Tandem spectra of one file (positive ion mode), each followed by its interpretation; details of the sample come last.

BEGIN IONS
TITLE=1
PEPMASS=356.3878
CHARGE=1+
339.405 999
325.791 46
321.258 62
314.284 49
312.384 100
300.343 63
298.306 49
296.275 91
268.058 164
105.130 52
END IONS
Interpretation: Best ion formula, uncertain: C23H50NO+. A better scan would help confirm this. Much of the strong signal is not assigned to this ion. RT 74.8 min.

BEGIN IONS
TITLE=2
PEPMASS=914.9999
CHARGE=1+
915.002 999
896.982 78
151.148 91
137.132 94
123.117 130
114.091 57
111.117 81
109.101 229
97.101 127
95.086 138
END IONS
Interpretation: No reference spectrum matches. Formula: undetermined. Low-mass fragments fit 151.148 C11H19+, 137.132 C10H17+, 123.117 C9H15+, 111.117 C8H15+, 109.101 C8H13+, 97.101 C7H13+, 95.086 C7H11+. RT 74.9 min.

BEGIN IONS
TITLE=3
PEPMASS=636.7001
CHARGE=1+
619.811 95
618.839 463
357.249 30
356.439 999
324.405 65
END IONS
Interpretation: Best ion formula, uncertain: C43H90NO+. A better scan would help confirm this. RT 75.0 min.

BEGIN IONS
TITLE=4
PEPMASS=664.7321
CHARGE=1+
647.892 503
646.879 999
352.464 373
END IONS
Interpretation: Reads as inorganic or metal-containing ion. A better scan would help confirm this. Confidence 0.78. RT 75.2 min.

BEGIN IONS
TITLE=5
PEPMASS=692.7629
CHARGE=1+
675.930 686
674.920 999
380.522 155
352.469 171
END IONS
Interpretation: Reads as inorganic or metal-containing ion. A better scan would help confirm this. Confidence 0.77. RT 75.3 min.

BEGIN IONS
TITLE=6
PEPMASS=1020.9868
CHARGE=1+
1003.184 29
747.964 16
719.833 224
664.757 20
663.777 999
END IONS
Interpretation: Best ion formula, uncertain: C65H130NO6+. RT 75.7 min.

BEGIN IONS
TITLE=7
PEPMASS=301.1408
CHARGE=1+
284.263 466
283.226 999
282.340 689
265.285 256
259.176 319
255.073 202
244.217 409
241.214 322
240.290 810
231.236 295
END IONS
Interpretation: Best ion formula, uncertain: C16H22NaO4+. A better scan would help confirm this. RT 76.9 min.

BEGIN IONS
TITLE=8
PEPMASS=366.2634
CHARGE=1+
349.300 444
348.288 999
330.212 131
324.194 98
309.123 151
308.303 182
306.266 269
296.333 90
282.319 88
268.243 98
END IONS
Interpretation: Best ion formula, uncertain: C21H36NO4+. A better scan would help confirm this. Much of the strong signal is not assigned to this ion. RT 77.0 min.

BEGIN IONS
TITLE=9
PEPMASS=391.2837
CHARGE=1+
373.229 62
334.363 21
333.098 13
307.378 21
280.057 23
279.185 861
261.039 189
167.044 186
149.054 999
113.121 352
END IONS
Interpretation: Best ion formula, uncertain: C24H39O4+. A better scan would help confirm this. Much of the strong signal is not assigned to this ion. RT 77.2 min.

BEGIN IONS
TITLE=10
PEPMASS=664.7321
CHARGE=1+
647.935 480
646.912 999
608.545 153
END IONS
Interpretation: Reads as inorganic or metal-containing ion. Confidence 0.80. RT 77.8 min.

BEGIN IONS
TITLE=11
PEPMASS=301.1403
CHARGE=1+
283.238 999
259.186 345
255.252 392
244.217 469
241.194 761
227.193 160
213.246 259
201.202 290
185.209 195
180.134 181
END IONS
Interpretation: Best ion formula, uncertain: C16H22NaO4+. This ion alone may not settle the call. RT 78.0 min.

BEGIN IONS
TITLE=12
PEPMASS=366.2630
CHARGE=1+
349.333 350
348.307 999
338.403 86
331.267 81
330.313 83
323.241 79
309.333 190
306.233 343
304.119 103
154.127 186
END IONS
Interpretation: Best ion formula, uncertain: C21H36NO4+. A better scan would help confirm this. Much of the strong signal is not assigned to this ion. RT 78.1 min.

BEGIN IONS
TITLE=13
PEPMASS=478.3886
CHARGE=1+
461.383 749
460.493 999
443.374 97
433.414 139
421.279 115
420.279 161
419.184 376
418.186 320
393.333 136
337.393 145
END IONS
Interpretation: Best ion formula, uncertain: C29H52NO4+. RT 78.1 min.

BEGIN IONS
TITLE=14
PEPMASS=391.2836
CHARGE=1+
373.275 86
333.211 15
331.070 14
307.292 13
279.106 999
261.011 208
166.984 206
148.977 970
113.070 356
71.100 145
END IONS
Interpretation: Best ion formula, uncertain: C24H39O4+. A better scan would help confirm this. Much of the strong signal is not assigned to this ion. RT 78.2 min.

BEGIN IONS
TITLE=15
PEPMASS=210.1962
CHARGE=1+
194.190 64
193.161 194
169.190 35
165.158 34
154.119 237
153.121 94
151.140 75
140.114 18
139.123 999 C8H15N2+ (C4H9N lost)
138.133 360
END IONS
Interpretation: Ion C12H24N3+, likely [M+H]+ of C12H23N3; structure open. A better scan would help confirm this. Confidence 0.76. RT 78.6 min.

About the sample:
Sample origin: Homo sapiens
Mass spectrometer: LTQ Orbitrap Velos
Study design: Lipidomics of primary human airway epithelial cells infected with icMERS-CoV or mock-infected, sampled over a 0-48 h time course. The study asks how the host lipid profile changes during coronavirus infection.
Time: 48 h
Material: primary human airway epithelial cells
Method: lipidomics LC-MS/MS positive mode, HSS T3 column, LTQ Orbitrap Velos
Treatment: mock infection
Project: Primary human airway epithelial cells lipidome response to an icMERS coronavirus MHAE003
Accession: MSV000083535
